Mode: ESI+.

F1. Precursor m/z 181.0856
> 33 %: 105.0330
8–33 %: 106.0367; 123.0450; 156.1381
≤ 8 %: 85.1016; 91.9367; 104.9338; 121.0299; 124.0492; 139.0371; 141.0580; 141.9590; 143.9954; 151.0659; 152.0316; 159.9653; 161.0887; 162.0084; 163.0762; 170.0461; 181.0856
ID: C10H13O3+; most likely C10H12O3 as [M+H]+. No structure assigned. A better scan would help confirm this. Estimated probability 0.80. Elutes at 215 s.
Possible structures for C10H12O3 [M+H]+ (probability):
1-hydroxypropan-2-yl benzoate, CC(CO)OC(=O)c1ccccc1 (0.13)
2-hydroxypropyl benzoate, CC(O)COC(=O)c1ccccc1 (0.12)
3-hydroxypropyl benzoate, O=C(OCCCO)c1ccccc1 (0.03)
none of these (0.72)
Peak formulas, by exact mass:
105.0330 C7H5O+
123.0450 C7H7O2+
163.0762 C10H11O2+
181.0856 C10H13O3+ precursor

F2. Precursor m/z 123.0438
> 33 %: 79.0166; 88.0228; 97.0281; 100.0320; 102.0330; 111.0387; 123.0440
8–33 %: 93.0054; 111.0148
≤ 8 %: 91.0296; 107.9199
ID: Ion formula probably C7H7O2+. May be an in-source fragment. Some main peaks are unassigned, so the spectrum may be mixed. Elutes at 215 s.

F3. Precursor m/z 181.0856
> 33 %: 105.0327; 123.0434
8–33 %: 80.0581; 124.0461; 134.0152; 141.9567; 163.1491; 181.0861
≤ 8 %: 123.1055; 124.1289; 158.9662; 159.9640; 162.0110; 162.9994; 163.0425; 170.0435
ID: C10H13O3+; most likely C10H12O3 as [M+H]+. No structure assigned. Estimated probability 0.86. Elutes at 218 s.
Possible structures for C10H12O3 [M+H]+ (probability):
1-hydroxypropan-2-yl benzoate, CC(CO)OC(=O)c1ccccc1 (0.14)
2-hydroxypropyl benzoate, CC(O)COC(=O)c1ccccc1 (0.13)
3-hydroxypropyl benzoate, O=C(OCCCO)c1ccccc1 (0.04)
none of these (0.69)
Peak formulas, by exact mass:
105.0327 C7H5O+
123.0434 C7H7O2+
181.0861 C10H13O3+ precursor

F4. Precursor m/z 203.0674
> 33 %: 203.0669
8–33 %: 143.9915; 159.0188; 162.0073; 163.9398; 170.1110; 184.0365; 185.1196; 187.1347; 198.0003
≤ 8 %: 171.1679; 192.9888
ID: The ion is C10H12NaO3+. This ion alone may not settle the call. Elutes at 219 s.

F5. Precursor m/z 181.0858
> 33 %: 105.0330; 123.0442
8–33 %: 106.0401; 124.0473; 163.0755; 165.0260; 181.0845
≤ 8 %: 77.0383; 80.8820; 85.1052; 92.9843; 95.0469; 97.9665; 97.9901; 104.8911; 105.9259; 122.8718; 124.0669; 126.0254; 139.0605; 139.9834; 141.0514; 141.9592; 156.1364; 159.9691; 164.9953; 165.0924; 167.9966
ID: C10H13O3+; most likely C10H12O3 as [M+H]+. No structure assigned. A better scan would help confirm this. Estimated probability 0.80. Elutes at 219 s.
Possible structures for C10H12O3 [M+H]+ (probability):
1-hydroxypropan-2-yl benzoate, CC(CO)OC(=O)c1ccccc1 (0.13)
2-hydroxypropyl benzoate, CC(O)COC(=O)c1ccccc1 (0.12)
3-hydroxypropyl benzoate, O=C(OCCCO)c1ccccc1 (0.03)
none of these (0.72)
Peak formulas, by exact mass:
77.0383 C6H5+
105.0330 C7H5O+
123.0442 C7H7O2+
163.0755 C10H11O2+
181.0845 C10H13O3+ precursor

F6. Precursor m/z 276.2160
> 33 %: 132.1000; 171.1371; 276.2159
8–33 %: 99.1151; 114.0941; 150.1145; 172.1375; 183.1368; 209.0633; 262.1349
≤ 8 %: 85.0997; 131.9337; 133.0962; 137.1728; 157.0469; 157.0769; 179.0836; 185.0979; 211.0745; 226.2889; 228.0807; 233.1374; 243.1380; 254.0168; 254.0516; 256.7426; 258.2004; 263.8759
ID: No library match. No confident formula. By mass alone: 85.0997 C6H13+. Elutes at 219 s.

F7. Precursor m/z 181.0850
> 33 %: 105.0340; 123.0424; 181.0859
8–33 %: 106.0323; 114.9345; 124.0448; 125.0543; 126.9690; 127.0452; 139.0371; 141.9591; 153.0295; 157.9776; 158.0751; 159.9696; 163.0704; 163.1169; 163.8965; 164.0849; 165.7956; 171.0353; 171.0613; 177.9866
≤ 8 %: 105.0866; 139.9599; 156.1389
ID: The ion is C10H13O3+. A better scan would help confirm this. Some main peaks are unassigned, so the spectrum may be mixed. Elutes at 221 s.

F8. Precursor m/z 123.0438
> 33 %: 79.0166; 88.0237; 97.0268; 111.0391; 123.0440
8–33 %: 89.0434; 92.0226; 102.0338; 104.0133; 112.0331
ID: Ion formula probably C7H7O2+. May be an in-source fragment. Some main peaks are unassigned, so the spectrum may be mixed. Elutes at 221 s.

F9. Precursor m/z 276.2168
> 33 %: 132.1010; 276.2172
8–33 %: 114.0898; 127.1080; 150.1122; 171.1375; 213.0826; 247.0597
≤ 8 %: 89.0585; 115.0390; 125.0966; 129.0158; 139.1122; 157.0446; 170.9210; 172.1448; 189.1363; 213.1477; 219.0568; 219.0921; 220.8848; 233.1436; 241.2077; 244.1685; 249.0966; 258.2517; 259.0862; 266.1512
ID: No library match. Formula candidates: C14H30NO4+, score 0.34. By mass alone: 150.1122 C6H16NO3+, 89.0585 C4H9O2+. Possible markers: 89.0585 (polyethylene glycol unit). Elutes at 222 s.

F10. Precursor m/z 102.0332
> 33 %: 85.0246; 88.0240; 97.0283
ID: Ion formula probably C7H4N+. This ion alone may not settle the call. Elutes at 223 s.

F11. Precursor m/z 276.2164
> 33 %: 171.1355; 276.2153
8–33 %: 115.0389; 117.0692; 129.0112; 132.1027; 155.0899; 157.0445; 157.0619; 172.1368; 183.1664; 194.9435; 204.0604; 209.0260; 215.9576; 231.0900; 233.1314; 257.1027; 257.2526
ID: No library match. No confident formula. By mass alone: 132.1027 C6H14NO2+. Elutes at 224 s.

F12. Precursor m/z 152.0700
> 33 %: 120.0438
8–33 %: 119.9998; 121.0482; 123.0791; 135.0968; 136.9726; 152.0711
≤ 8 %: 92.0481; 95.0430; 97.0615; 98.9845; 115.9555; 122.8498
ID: The ion is C8H10NO2+. A better scan would help confirm this. Estimated probability 0.98. Elutes at 230 s.
Peak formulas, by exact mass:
92.0481 C6H6N+
120.0438 C7H6NO+
152.0711 C8H10NO2+ precursor

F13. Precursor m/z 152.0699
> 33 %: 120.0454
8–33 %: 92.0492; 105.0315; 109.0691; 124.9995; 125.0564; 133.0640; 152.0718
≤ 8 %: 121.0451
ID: C8H10NO2+; most likely C8H9NO2 as [M+H]+. No structure assigned. A better scan would help confirm this. Estimated probability 0.87. Elutes at 234 s.
Possible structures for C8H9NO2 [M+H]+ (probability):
2-methoxy-2,3-dihydrofuro[2,3-c]pyridine, COC1Cc2ccncc2O1 (0.18)
4-imino-5-methoxy-2-methylcyclohexa-2,5-dien-1-one, COC1=CC(=O)C(C)=CC1=N (0.12)
Methyl anthranilate, COC(=O)c1ccccc1N (0.11)
none of these (0.59)
Peak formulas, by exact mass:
92.0492 C6H6N+
120.0454 C7H6NO+
152.0718 C8H10NO2+ precursor

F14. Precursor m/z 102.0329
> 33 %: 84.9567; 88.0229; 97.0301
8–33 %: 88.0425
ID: Ion formula probably C7H4N+. This ion alone may not settle the call. Some main peaks are unassigned, so the spectrum may be mixed. Elutes at 235 s.

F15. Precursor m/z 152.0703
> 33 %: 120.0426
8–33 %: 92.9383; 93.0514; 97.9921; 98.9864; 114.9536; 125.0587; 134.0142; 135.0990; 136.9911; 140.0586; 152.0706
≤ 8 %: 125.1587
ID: The ion is C8H10NO2+. Some main peaks are unassigned, so the spectrum may be mixed. Elutes at 236 s.

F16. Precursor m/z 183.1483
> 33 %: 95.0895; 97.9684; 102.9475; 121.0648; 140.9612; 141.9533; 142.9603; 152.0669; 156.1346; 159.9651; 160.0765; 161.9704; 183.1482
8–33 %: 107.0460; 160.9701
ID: The ion is C10H19N2O+. A better scan would help confirm this. Some main peaks are unassigned, so the spectrum may be mixed. Elutes at 237 s.

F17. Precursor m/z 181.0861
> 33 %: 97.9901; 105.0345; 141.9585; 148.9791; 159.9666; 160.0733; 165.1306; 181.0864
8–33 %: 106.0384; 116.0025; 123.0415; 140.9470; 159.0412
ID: Ion formula probably C10H13O3+. This ion alone may not settle the call. Some main peaks are unassigned, so the spectrum may be mixed. Elutes at 239 s.

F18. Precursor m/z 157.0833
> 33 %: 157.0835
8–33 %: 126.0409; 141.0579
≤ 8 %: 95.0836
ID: Ion formula probably C6H14NaO3+. This ion alone may not settle the call. Elutes at 241 s.

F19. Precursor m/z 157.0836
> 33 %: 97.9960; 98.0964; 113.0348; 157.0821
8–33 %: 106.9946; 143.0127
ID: Ion formula probably C6H14NaO3+. This ion alone may not settle the call. Some main peaks are unassigned, so the spectrum may be mixed. Elutes at 254 s.

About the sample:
Study organism: Homo sapiens
Mass spectrometer: maXis
Material: personal beauty product
Method: UPLC-Q-TOF maXis positive mode
Dataset: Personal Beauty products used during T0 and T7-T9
